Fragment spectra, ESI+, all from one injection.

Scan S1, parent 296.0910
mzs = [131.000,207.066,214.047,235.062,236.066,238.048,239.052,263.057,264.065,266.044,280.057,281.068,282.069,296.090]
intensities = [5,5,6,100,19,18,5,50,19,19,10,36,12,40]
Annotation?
Tentatively Piperolactam D, COc1c(OC)c(O)c2c3c(cc4ccccc42)NC(=O)c13 or a related isomer (C17H13NO4, [M+H]+). Estimated probability 0.60. Observed at 5.5 min.
Peak formulas, by exact mass: m/z 207.066 C11H11O4+; m/z 235.062 C15H9NO2+•; m/z 238.048 C14H8NO3+; m/z 263.057 C16H9NO3+•; m/z 264.065 C16H10NO3+; m/z 266.044 C15H8NO4+; m/z 281.068 C16H11NO4+•; m/z 296.090 C17H14NO4+ (precursor)

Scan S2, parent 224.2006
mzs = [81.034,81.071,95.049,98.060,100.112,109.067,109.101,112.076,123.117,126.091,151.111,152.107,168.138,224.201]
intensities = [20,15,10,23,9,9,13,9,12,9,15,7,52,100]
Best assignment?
Probably FA 10:2 amide of isobutylamine, C14H25NO, as [M+H]+. Estimated probability 0.77. Observed at 6.8 min.
Peak formulas, by exact mass: m/z 81.034 C5H5O+; m/z 95.049 C6H7O+; m/z 98.060 C5H8NO+; m/z 100.112 C6H14N+; m/z 109.101 C8H13+; m/z 112.076 C6H10NO+; m/z 123.117 C9H15+; m/z 126.091 C7H12NO+; m/z 151.111 C10H15O+; m/z 152.107 C9H14NO+; m/z 168.138 C10H18NO+; m/z 224.201 C14H26NO+ (precursor)

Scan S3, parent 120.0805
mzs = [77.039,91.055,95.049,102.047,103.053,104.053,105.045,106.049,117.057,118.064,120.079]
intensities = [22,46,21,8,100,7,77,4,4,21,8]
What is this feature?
The ion is C8H10N+. Possibly formed in the source. Observed at 0.5 min.

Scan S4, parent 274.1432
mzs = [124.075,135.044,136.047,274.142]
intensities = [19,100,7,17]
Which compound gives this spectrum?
[M+H]+ of C16H19NO3, probably Piperamide-C5:1, O=C(C=CCCc1ccc2c(c1)OCO2)N1CCCC1. Likely class: Benzodioxoles. Estimated probability 0.71. Observed at 5.5 min.
Peak formulas, by exact mass: m/z 124.075 C7H10NO+; m/z 135.044 C8H7O2+ methylenedioxybenzyl or methoxybenzoyl; m/z 274.142 C16H20NO3+ (precursor)
Candidates for C16H19NO3 [M+H]+, with the chance of each: Piperamide-C5:1, O=C(C=CCCc1ccc2c(c1)OCO2)N1CCCC1 71%; other 29%

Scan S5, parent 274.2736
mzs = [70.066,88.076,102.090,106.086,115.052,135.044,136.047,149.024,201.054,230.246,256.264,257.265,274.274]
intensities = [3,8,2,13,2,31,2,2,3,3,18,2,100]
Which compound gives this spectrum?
The ion is C16H36NO2+. Likely class: Fatty Acyls. Estimated probability 1.00. Observed at 5.8 min.
Peak formulas, by exact mass: m/z 230.246 C14H32NO+; m/z 256.264 C16H34NO+; m/z 274.274 C16H36NO2+ (precursor)

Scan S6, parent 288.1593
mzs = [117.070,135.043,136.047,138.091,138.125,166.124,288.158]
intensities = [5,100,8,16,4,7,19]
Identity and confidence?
C17H22NO3+; most likely C17H21NO3 as [M+H]+. No structure assigned. Likely class: Benzodioxoles. This scan alone may not settle the call. Estimated probability 0.90. Observed at 5.9 min.
Peak formulas, by exact mass: m/z 117.070 C9H9+; m/z 135.043 C8H7O2+; m/z 138.091 C8H12NO+; m/z 288.158 C17H22NO3+ (precursor)

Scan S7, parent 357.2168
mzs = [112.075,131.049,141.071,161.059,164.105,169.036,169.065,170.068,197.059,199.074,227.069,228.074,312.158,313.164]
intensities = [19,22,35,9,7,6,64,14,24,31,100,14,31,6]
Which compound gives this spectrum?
C21H29N2O3+; most likely C21H28N2O3 as [M+H]+. No structure assigned. Likely class: Benzodioxoles. Estimated probability 0.88. Observed at 6.6 min.
Peak formulas, by exact mass: m/z 112.075 C6H10NO+; m/z 131.049 C9H7O+; m/z 161.059 C10H9O2+; m/z 169.065 C12H9O+; m/z 197.059 C13H9O2+; m/z 199.074 C13H11O2+; m/z 227.069 C14H11O3+; m/z 312.158 C19H22NO3+

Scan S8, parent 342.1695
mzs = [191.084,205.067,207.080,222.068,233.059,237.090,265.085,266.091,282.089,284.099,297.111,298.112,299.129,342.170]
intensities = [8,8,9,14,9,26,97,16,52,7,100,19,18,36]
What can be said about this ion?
The ion is C20H24NO4+. Likely class: Aporphines. Estimated probability 1.00. Observed at 3.3 min.
Peak formulas, by exact mass: m/z 207.080 C15H11O+; m/z 222.068 C15H10O2+•; m/z 237.090 C16H13O2+; m/z 265.085 C17H13O3+; m/z 282.089 C17H14O4+•; m/z 297.111 C18H17O4+; m/z 342.170 C20H24NO4+ (precursor)
Candidates for C20H23NO4 [M+H]+, with the chance of each: Magnoflorine, COc1cc2c3c(c1[O-])-c1c(ccc(OC)c1O)CC3[N+](C)(C)CC2 30%; other 70%

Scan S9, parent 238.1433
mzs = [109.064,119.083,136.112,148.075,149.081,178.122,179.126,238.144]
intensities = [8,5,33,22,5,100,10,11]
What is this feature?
C13H20NO3+; most likely C13H19NO3 as [M+H]+. No structure assigned. Estimated probability 0.85. Observed at 5.4 min.
Peak formulas, by exact mass: m/z 109.064 C7H9O+; m/z 136.112 C9H14N+; m/z 148.075 C9H10NO+; m/z 178.122 C11H16NO+; m/z 238.144 C13H20NO3+ (precursor)

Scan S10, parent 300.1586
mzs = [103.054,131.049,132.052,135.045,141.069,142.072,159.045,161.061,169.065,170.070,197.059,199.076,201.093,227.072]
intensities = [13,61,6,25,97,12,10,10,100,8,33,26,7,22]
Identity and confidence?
Best ion formula, uncertain: C18H22NO3+. This spectrum alone may not be enough to confirm it. Estimated probability 0.57. Observed at 6.4 min.
Peak formulas, by exact mass: m/z 103.054 C8H7+; m/z 131.049 C9H7O+; m/z 141.069 C11H9+; m/z 169.065 C12H9O+; m/z 197.059 C13H9O2+

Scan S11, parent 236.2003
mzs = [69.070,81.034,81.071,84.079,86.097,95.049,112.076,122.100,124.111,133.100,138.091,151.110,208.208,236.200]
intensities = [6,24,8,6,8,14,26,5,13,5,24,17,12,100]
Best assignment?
Probably FA 10:2 amide of piperidine, C15H25NO, as [M+H]+. Estimated probability 0.75. Observed at 7.1 min.
Peak formulas, by exact mass: m/z 69.070 C5H9+; m/z 81.034 C5H5O+; m/z 86.097 C5H12N+; m/z 95.049 C6H7O+; m/z 112.076 C6H10NO+; m/z 124.111 C8H14N+; m/z 133.100 C10H13+; m/z 138.091 C8H12NO+; m/z 236.200 C15H26NO+ (precursor)

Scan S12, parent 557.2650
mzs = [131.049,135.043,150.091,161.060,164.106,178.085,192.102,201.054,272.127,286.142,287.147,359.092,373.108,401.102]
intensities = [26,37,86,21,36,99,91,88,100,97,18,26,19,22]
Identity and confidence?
Best ion formula, uncertain: C33H37N2O6+. Estimated probability 0.59. Observed at 6.7 min.
Peak formulas, by exact mass: m/z 131.049 C9H7O+; m/z 135.043 C8H7O2+; m/z 150.091 C9H12NO+; m/z 161.060 C10H9O2+; m/z 164.106 C10H14NO+; m/z 178.085 C10H12NO2+; m/z 192.102 C11H14NO2+; m/z 201.054 C12H9O3+; m/z 272.127 C16H18NO3+; m/z 286.142 C17H20NO3+; m/z 359.092 C22H15O5+; m/z 373.108 C23H17O5+; m/z 401.102 C24H17O6+
Candidates for C33H36N2O6 [M+H]+, with the chance of each: Dipiperamide C, O=C(C1C(C=Cc2ccc3c(c2)OCO3)C(C=Cc2ccc3c(c2)OCO3)C1C(=O)N1CCCC1)N1CCCCC1 40%; other 60%

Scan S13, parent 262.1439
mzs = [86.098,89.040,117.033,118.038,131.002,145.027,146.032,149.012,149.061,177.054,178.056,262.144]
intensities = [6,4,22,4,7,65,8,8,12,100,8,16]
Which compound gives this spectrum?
Formula candidates: C15H20NO3+ (50% of fragment height). Under C15H20NO3+: fragment formulas: 177.054 C10H9O3+, 145.027 C9H5O2+, 117.033 C8H5O+. Observed at 4.6 min.

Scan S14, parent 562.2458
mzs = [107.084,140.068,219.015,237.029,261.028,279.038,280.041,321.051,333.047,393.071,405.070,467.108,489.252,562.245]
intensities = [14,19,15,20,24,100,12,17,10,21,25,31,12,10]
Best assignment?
No annotation. Observed at 5.0 min.

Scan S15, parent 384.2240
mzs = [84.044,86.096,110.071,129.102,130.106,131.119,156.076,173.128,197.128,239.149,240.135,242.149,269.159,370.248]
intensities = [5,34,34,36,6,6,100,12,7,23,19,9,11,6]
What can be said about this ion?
C17H30N5O5+; most likely C17H29N5O5 as [M+H]+. No structure assigned. Estimated probability 0.84. Observed at 2.9 min.
Peak formulas, by exact mass: m/z 84.044 C4H6NO+; m/z 86.096 C5H12N+; m/z 110.071 C5H8N3+; m/z 129.102 C6H13N2O+; m/z 156.076 C6H10N3O2+; m/z 173.128 C8H17N2O2+; m/z 197.128 C10H17N2O2+; m/z 239.149 C11H19N4O2+; m/z 240.135 C11H18N3O3+; m/z 242.149 C11H20N3O3+; m/z 269.159 C12H21N4O3+
Candidates for C17H29N5O5 [M+H]+, with the chance of each: CC(C)CC(NC(=O)C(N)C(C)CO)C(=O)NC(Cc1cnc[nH]1)C(=O)O (in silico) 14%; CCC(C)C(NC(=O)C(N)C(C)CO)C(=O)NC(Cc1cnc[nH]1)C(=O)O (in silico) 4%; other 82%

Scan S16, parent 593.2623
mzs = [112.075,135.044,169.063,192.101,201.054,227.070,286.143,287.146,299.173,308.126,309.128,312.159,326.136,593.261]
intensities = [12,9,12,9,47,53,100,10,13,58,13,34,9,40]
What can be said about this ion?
Best ion formula, uncertain: C34H38N2NaO6+. Likely class: Benzodioxoles. Estimated probability 0.88. Observed at 7.0 min.
Peak formulas, by exact mass: m/z 112.075 C6H10NO+; m/z 135.044 C8H7O2+; m/z 192.101 C11H14NO2+; m/z 201.054 C12H9O3+; m/z 227.070 C14H11O3+; m/z 286.143 C17H20NO3+; m/z 299.173 C16H24N2NaO2+; m/z 308.126 C17H19NNaO3+; m/z 312.159 C19H22NO3+; m/z 593.261 C34H38N2NaO6+ (precursor)

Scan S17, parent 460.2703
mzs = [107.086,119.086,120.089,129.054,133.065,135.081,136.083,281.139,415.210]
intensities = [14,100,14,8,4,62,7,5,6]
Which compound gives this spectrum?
Best ion formula, uncertain: C26H38NO6+. This scan alone may not settle the call. Estimated probability 0.68. Observed at 6.3 min.
Peak formulas, by exact mass: m/z 107.086 C8H11+; m/z 119.086 C9H11+; m/z 129.054 C6H9O3+; m/z 133.065 C9H9O+; m/z 135.081 C9H11O+; m/z 415.210 C24H31O6+

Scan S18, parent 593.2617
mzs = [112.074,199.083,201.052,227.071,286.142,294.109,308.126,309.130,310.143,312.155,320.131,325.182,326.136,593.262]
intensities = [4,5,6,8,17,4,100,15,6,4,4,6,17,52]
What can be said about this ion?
Best ion formula, uncertain: C34H38N2NaO6+. Likely class: Benzodioxoles. Estimated probability 0.88. Observed at 6.9 min.
Peak formulas, by exact mass: m/z 112.074 C4H11NNaO+; m/z 199.083 C10H12N2NaO+; m/z 201.052 C10H10NaO3+; m/z 227.071 C14H11O3+; m/z 286.142 C17H20NO3+; m/z 294.109 C16H17NNaO3+; m/z 308.126 C17H19NNaO3+; m/z 310.143 C19H20NO3+; m/z 312.155 C17H23NNaO3+; m/z 326.136 C17H21NNaO4+; m/z 593.262 C34H38N2NaO6+ (precursor)

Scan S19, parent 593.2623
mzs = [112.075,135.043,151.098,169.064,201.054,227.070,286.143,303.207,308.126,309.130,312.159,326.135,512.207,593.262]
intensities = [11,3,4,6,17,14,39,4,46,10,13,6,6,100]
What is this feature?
Best ion formula, uncertain: C34H38N2NaO6+. Likely class: Benzodioxoles. Estimated probability 0.88. Observed at 7.2 min.
Peak formulas, by exact mass: m/z 112.075 C6H10NO+; m/z 135.043 C8H7O2+; m/z 169.064 C12H9O+; m/z 201.054 C12H9O3+; m/z 227.070 C14H11O3+; m/z 286.143 C17H20NO3+; m/z 308.126 C17H19NNaO3+; m/z 312.159 C19H22NO3+; m/z 326.135 C17H21NNaO4+; m/z 512.207 C31H30NO6+; m/z 593.262 C34H38N2NaO6+ (precursor)

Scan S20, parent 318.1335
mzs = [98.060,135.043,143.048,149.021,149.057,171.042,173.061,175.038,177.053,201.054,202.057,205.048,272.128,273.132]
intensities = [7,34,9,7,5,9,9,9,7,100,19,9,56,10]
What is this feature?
[M+H]+ of C17H19NO5, probably CC(C)C(NC(=O)C=CC=Cc1ccc2c(c1)OCO2)C(=O)O. Estimated probability 0.73. Observed at 5.6 min.
Peak formulas, by exact mass: m/z 98.060 C5H8NO+; m/z 135.043 C8H7O2+; m/z 143.048 C10H7O+; m/z 175.038 C10H7O3+; m/z 201.054 C12H9O3+; m/z 205.048 C11H9O4+; m/z 272.128 C16H18NO3+
Candidates for C17H19NO5 [M+H]+, with the chance of each: CC(C)C(NC(=O)C=CC=Cc1ccc2c(c1)OCO2)C(=O)O 73%; other 27%

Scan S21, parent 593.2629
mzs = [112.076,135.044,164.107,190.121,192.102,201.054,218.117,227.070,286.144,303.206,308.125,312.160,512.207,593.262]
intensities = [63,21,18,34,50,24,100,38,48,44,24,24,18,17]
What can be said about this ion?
Best ion formula, uncertain: C34H38N2NaO6+. Likely class: Benzodioxoles. This scan alone may not settle the call. Estimated probability 0.86. Observed at 7.3 min.
Peak formulas, by exact mass: m/z 112.076 C6H10NO+; m/z 135.044 C8H7O2+; m/z 164.107 C10H14NO+; m/z 190.121 C12H16NO+; m/z 192.102 C11H14NO2+; m/z 201.054 C12H9O3+; m/z 218.117 C13H16NO2+; m/z 227.070 C14H11O3+; m/z 286.144 C17H20NO3+; m/z 308.125 C17H19NNaO3+; m/z 312.160 C19H22NO3+; m/z 512.207 C31H30NO6+; m/z 593.262 C34H38N2NaO6+ (precursor)
Candidates, with the chance of each: Piperine, O=C(C=CC=Cc1ccc2c(c1)OCO2)N1CCCCC1 as [2M+Na]+ 30%; O=C(C=CC1C(c2ccc3c(c2)OCO3)C(C=CC(=O)N2CCCCC2)C1c1ccc2c(c1)OCO2)N1CCCCC1 as [M+Na]+ 4%; other 66%

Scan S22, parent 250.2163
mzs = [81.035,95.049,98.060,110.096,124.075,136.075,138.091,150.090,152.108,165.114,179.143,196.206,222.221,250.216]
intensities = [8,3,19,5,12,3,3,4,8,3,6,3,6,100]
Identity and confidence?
Tentatively the lipid FA 12:2 amide of pyrrolidine (C16H27NO, [M+H]+). Estimated probability 0.68. Observed at 7.4 min.
Peak formulas, by exact mass: m/z 95.049 C6H7O+; m/z 98.060 C5H8NO+; m/z 110.096 C7H12N+; m/z 124.075 C7H10NO+; m/z 136.075 C8H10NO+; m/z 138.091 C8H12NO+; m/z 150.090 C9H12NO+; m/z 165.114 C10H15NO+•; m/z 179.143 C12H19O+; m/z 196.206 C13H26N+; m/z 222.221 C15H28N+; m/z 250.216 C16H28NO+ (precursor)

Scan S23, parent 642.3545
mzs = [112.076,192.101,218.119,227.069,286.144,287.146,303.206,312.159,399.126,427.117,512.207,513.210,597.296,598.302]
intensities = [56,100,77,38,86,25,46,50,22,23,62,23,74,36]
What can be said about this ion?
Best ion formula, uncertain: C38H48N3O6+. Estimated probability 0.60. Observed at 7.3 min.
Peak formulas, by exact mass: m/z 112.076 C6H10NO+; m/z 192.101 C11H14NO2+; m/z 227.069 C14H11O3+; m/z 286.144 C17H20NO3+; m/z 303.206 C18H27N2O2+; m/z 312.159 C19H22NO3+; m/z 427.117 C26H19O6+; m/z 512.207 C31H30NO6+; m/z 597.296 C36H41N2O6+

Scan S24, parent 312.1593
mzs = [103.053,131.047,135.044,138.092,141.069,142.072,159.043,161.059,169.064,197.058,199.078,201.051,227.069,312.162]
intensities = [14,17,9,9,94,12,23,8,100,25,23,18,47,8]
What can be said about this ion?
By mass alone: 141.069 C11H9+, 103.053 C8H7+. Observed at 7.4 min.

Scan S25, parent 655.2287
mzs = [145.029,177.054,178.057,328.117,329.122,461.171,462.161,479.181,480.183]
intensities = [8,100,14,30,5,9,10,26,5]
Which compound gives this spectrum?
Formula candidates: C36H35N2O10+ (96% of fragment height). Observed at 4.5 min.

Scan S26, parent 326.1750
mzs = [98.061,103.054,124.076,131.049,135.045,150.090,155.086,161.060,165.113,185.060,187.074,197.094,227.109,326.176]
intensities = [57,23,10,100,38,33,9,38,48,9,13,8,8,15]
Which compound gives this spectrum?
Tentatively O=C(C=CC=CCCC=Cc1ccc2c(c1)OCO2)N1CCCC1 (C20H23NO3, [M+H]+). Likely class: Benzodioxoles. Estimated probability 0.65. Observed at 6.6 min.
Peak formulas, by exact mass: m/z 98.061 C5H8NO+; m/z 103.054 C8H7+; m/z 131.049 C9H7O+; m/z 150.090 C9H12NO+; m/z 155.086 C12H11+; m/z 161.060 C10H9O2+; m/z 185.060 C12H9O2+; m/z 187.074 C12H11O2+; m/z 326.176 C20H24NO3+ (precursor)
Candidates for C20H23NO3 [M+H]+, with the chance of each: O=C(C=CC=CCCC=Cc1ccc2c(c1)OCO2)N1CCCC1 65%; other 35%

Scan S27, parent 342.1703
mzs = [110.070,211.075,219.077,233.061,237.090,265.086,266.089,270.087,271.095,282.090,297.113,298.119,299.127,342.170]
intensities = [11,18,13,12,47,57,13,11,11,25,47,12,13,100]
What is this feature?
The ion is C20H24NO4+. Likely class: Aporphines. Estimated probability 1.00. Observed at 3.3 min.
Peak formulas, by exact mass: m/z 211.075 C14H11O2+; m/z 237.090 C16H13O2+; m/z 265.086 C17H13O3+; m/z 270.087 C16H14O4+•; m/z 271.095 C16H15O4+; m/z 297.113 C18H17O4+; m/z 299.127 C18H19O4+; m/z 342.170 C20H24NO4+ (precursor)
Candidates for C20H23NO4 [M+H]+, with the chance of each: Magnoflorine, COc1cc2c3c(c1[O-])-c1c(ccc(OC)c1O)CC3[N+](C)(C)CC2 30%; other 70%

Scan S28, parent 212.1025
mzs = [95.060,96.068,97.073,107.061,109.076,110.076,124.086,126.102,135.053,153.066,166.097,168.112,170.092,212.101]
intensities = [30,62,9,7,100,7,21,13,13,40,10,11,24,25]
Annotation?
[M+H]+ of C9H13N3O3, probably N-Acetyl-3-methylhistidine, CC(=O)NC(Cc1cncn1C)C(=O)O. Likely class: Carboxylic acids and derivatives. Estimated probability 0.78. Observed at 0.2 min.
Peak formulas, by exact mass: m/z 95.060 C5H7N2+; m/z 109.076 C6H9N2+; m/z 124.086 C6H10N3+; m/z 126.102 C6H12N3+; m/z 153.066 C7H9N2O2+; m/z 166.097 C8H12N3O+; m/z 168.112 C8H14N3O+; m/z 170.092 C7H12N3O2+; m/z 212.101 C9H14N3O3+ (precursor)
Candidates for C9H13N3O3 [M+H]+, with the chance of each: N-Acetyl-3-methylhistidine, CC(=O)NC(Cc1cncn1C)C(=O)O 78%; N-Acetyl-1-methyl-histidine, CC(=O)NC(Cc1cn(C)cn1)C(=O)O 3%; other 19%

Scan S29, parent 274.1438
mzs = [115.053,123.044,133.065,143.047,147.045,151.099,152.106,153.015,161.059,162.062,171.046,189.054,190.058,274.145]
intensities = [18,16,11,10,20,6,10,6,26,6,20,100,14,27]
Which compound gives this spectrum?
The ion is C16H20NO3+. This scan alone may not settle the call. Estimated probability 0.98. Observed at 4.8 min.
Peak formulas, by exact mass: m/z 115.053 C9H7+; m/z 123.044 C7H7O2+; m/z 161.059 C10H9O2+; m/z 189.054 C11H9O3+; m/z 274.145 C16H20NO3+ (precursor)

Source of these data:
Source given for the study: food metagenome
Instrument: maXis
Study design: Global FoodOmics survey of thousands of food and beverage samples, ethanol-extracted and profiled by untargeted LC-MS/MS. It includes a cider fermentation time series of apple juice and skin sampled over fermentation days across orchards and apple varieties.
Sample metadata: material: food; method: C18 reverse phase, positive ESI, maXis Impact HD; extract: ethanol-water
Title: GFOP - Food - Plate1-26;28
Accession: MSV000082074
